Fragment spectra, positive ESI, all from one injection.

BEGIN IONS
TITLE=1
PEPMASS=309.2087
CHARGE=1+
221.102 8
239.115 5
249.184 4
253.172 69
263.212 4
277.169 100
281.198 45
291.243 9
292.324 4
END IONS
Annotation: The ion is C18H29O4+. This scan alone may not settle the call. Some main peaks are unassigned, so the spectrum may be mixed. Elutes at 20.4 min.

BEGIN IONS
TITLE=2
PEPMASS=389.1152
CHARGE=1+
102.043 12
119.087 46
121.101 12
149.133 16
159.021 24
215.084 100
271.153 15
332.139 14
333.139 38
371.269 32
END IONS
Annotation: Low-mass fragments fit 149.133 C11H17+, 119.087 C9H11+. Elutes at 20.3 min.

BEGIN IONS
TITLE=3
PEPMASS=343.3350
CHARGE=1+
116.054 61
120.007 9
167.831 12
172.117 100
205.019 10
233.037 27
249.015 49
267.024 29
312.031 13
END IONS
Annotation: Tentative composition C20H43N2O2+. Elutes at 20.3 min.

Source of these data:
Source: Mus musculus
Mass spectrometer: LTQ Orbitrap Velos
Preparation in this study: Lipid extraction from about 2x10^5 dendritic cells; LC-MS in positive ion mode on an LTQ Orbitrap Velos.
Run details: method: lipidomics, positive mode, LTQ Orbitrap Velos; material: dendritic cells; time: 0 h; treatment: untreated
Data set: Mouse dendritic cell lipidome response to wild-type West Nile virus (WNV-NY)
Tags: omics, proteomics, West Nile virus
Repository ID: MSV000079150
